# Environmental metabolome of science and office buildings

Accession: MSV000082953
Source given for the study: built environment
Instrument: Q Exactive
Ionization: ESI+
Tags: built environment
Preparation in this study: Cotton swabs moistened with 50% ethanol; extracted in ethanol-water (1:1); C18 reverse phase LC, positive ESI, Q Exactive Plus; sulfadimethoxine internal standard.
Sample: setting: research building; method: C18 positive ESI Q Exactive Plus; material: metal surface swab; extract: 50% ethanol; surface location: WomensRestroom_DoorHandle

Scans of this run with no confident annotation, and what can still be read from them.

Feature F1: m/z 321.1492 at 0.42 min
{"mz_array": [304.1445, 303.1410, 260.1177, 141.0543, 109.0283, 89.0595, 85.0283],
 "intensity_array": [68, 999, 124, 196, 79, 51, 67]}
Fragments with one fitting formula: 141.0543 C7H9O3+, 109.0283 C6H5O2+, 85.0283 C4H5O2+.

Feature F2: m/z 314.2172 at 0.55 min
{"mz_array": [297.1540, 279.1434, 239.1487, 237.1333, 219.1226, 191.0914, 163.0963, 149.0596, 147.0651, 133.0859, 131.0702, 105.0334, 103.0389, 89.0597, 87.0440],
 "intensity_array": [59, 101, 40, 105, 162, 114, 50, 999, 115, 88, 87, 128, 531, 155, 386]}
Likely magnesium adduct ion: MgC13H30N4O3+.

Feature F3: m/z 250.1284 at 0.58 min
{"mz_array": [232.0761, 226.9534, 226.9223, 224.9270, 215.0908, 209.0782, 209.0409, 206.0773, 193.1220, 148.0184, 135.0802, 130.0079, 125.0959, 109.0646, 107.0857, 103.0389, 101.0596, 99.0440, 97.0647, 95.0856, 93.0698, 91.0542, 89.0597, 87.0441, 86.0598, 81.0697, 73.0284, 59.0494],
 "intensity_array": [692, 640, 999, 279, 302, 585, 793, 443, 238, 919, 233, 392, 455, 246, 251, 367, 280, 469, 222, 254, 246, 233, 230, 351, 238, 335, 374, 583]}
Neutral losses: H2O + NH3 to 215.0908. Ion formula C10H20NO6+; adduct and structure open. Another ion of the same compound would help confirm this.

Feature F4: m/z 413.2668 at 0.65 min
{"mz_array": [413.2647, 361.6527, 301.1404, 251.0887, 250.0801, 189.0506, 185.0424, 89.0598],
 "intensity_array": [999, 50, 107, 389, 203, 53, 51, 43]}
Best ion formula, uncertain: C24H38NaO4+. A better scan would help confirm this.

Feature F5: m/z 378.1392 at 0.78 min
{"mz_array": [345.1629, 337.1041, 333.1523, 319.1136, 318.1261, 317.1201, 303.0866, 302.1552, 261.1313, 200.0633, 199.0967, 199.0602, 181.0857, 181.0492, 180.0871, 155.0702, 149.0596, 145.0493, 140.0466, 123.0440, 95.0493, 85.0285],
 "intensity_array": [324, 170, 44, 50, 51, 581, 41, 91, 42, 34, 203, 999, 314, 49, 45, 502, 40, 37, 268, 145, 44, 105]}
Fragment formulas: 199.0602 C9H11O5+, 181.0857 C10H13O3+, 155.0702 C8H11O3+. Likely Glucosyringic acid, COc1cc(C(=O)O)cc(OC)c1OC1OC(CO)C(O)C(O)C1O or a close isomer (C15H20O10, [M+NH4]+). Class: Tannins.
Candidates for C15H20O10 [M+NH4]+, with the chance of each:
  Glucosyringic acid, COc1cc(C(=O)O)cc(OC)c1OC1OC(CO)C(O)C(O)C1O 0.33
  Benzoic acid + 1O, 2MeO, O-Hex, COc1cc(C(=O)OC2OC(CO)C(O)C(O)C2O)cc(OC)c1O 0.18
  something else 0.49

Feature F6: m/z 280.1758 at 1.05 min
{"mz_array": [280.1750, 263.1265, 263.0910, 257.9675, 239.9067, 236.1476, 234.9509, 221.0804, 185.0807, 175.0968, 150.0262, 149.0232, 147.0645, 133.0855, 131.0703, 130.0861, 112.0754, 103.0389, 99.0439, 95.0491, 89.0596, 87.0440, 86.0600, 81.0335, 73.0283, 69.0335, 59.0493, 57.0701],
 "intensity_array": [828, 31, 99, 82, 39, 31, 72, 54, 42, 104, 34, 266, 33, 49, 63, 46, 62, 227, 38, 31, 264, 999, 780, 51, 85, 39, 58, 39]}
Ion C12H26NO6+, likely [M+H]+ of C12H25NO6; structure open.
Candidates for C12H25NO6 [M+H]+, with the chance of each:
  NCCCC(=O)OCCOCCOCCOCCO 0.36
  CC(=O)NCCOCCOCCOCCOCCO (in silico) 0.08
  4-[2-[2-[2-(2-hydroxyethoxy)ethoxy]ethoxy]ethoxy]butanamide, NC(=O)CCCOCCOCCOCCOCCO 0.05
  something else 0.51

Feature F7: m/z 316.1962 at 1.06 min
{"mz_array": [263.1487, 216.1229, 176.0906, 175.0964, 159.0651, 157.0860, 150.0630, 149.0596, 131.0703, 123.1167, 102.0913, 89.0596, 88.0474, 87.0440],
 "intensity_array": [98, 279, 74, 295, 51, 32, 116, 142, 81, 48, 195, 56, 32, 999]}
Best ion formula, uncertain: C12H30NO8+. Another ion of the same compound would help confirm this.

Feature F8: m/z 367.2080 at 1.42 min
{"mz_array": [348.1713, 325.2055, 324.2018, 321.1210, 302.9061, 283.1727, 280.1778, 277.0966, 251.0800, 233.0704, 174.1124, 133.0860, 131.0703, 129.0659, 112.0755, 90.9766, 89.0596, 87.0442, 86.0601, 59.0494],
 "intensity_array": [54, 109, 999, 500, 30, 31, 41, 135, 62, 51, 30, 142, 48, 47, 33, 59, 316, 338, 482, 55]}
Neutral losses: HNCO to 324.2018. Fragments with one fitting formula: 89.0596 C4H9O2+, 87.0442 C4H7O2+, 86.0601 C4H8NO+. Often a marker: 89.0596 (polyethylene glycol unit); isomers are possible.

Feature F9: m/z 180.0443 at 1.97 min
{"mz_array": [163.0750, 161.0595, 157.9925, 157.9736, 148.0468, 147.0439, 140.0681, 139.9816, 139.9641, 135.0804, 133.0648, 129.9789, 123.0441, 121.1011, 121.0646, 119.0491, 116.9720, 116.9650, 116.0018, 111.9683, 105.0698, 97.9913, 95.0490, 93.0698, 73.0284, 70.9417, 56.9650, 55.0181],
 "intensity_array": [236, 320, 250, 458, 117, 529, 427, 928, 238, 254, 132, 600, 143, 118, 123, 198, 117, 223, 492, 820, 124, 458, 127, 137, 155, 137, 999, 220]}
Fragments with one fitting formula: 105.0698 C8H9+, 73.0284 C3H5O2+, 55.0181 C3H3O+.

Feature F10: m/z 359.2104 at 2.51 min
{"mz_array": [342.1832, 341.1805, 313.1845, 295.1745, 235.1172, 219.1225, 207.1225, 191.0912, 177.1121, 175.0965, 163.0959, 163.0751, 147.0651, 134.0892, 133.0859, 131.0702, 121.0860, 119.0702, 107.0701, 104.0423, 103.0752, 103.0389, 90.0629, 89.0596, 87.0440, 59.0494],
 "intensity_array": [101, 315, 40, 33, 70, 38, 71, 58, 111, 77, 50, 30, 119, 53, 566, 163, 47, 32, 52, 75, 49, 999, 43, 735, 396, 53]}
Fragments with one fitting formula: 103.0389 C4H7O3+, 89.0596 C4H9O2+, 87.0440 C4H7O2+. Often a marker: 89.0596 (polyethylene glycol unit); isomers are possible.

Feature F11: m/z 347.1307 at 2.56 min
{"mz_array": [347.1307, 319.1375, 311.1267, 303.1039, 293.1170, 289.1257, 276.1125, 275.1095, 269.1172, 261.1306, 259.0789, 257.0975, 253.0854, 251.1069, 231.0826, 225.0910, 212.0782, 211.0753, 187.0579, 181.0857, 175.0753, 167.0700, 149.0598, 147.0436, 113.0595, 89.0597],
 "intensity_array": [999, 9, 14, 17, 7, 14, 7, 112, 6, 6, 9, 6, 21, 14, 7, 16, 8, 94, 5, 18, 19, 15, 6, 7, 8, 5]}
Ion C13H24NaO9+, likely [M+Na]+ of C13H24O9; structure open. Another ion of the same compound would help confirm this.

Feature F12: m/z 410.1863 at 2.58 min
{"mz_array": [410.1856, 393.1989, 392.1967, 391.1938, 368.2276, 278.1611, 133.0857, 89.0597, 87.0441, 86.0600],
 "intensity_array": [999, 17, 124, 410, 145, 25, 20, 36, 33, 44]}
Fragments with one fitting formula: 89.0597 C4H9O2+, 87.0441 C4H7O2+, 86.0600 C4H8NO+.

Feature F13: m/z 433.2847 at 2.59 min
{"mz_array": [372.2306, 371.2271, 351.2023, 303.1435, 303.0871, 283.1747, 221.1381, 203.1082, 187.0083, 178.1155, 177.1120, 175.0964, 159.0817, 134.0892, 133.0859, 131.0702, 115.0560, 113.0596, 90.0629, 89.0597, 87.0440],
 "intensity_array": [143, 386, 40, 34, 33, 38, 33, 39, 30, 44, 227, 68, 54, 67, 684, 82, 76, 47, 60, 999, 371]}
Fragments with one fitting formula: 131.0702 C6H11O3+, 89.0597 C4H9O2+, 87.0440 C4H7O2+. Often a marker: 89.0597 (polyethylene glycol unit); isomers are possible.

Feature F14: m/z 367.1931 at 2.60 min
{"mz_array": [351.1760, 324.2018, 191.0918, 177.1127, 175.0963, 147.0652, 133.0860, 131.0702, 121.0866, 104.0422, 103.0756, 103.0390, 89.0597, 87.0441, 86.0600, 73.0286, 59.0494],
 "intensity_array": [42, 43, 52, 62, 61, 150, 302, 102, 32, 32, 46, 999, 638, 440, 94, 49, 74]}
Fragments with one fitting formula: 103.0390 C4H7O3+, 89.0597 C4H9O2+, 87.0441 C4H7O2+. Often a marker: 89.0597 (polyethylene glycol unit); isomers are possible. Tentative formulas, best first: C20H31O4S+ (score 0.22, explains 77%).

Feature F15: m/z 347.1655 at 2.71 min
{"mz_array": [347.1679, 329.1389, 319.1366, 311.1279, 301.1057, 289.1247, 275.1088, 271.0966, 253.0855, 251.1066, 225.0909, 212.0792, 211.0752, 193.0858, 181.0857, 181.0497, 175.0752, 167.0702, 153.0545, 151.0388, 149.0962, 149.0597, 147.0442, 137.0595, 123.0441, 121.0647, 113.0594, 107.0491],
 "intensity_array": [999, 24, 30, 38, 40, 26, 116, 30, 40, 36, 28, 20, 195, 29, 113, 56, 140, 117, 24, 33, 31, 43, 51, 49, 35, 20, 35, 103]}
Fragments with one fitting formula: 123.0441 C7H7O2+, 113.0594 C6H9O2+, 107.0491 C7H7O+. Tentative formulas, best first: C20H24FO4+ (score 0.47, explains 77%).

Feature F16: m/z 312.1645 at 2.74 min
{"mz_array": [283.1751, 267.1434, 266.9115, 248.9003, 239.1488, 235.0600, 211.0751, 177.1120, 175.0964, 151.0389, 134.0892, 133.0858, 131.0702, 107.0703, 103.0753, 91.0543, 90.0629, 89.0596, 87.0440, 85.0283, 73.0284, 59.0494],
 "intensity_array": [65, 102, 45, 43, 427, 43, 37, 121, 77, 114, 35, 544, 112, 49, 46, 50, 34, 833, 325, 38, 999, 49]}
Neutral losses: CH3NO to 267.1434. Ion C12H26NO8+, likely [M+NH4]+ of C12H22O8; structure open. Class: Carboxylic acids and derivatives.
Candidates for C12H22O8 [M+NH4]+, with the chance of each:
  O=COCCOCCOCCOCCOCCOC=O (in silico) 0.18
  something else 0.82

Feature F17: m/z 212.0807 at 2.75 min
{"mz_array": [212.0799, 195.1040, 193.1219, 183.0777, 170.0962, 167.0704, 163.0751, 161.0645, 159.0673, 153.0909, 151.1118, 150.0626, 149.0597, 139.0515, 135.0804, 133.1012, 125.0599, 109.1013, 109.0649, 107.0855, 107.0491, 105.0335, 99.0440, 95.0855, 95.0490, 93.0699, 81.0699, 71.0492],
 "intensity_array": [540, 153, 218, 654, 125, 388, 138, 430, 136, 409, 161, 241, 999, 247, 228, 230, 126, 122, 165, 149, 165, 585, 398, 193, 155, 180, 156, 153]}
Fragments with one fitting formula: 167.0704 C9H11O3+, 135.0804 C9H11O+, 93.0699 C7H9+.

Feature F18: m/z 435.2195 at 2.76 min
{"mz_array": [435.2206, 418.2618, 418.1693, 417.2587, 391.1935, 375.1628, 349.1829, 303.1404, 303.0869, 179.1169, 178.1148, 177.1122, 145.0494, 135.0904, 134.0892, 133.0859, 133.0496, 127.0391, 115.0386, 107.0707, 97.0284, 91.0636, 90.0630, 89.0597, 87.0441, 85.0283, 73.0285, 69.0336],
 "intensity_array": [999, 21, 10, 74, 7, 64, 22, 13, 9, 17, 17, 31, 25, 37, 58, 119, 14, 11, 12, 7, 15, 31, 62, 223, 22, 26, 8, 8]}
Tentatively CCOC(=O)COCCOCCOCCOCCOCCOCCOCCO (C18H36O10, [M+Na]+). Another ion of the same compound would help confirm this.

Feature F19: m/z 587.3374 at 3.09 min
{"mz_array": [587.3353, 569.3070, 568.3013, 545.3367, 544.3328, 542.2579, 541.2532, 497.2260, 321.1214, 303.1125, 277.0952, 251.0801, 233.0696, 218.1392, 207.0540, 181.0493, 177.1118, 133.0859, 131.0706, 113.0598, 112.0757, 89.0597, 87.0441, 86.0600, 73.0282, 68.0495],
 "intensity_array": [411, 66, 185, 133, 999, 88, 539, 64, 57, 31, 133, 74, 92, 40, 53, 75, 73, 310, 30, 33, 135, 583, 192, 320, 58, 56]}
Neutral losses: HNCO to 544.3328. Fragments with one fitting formula: 89.0597 C4H9O2+, 87.0441 C4H7O2+, 86.0600 C4H8NO+. Often a marker: 89.0597 (polyethylene glycol unit); isomers are possible.
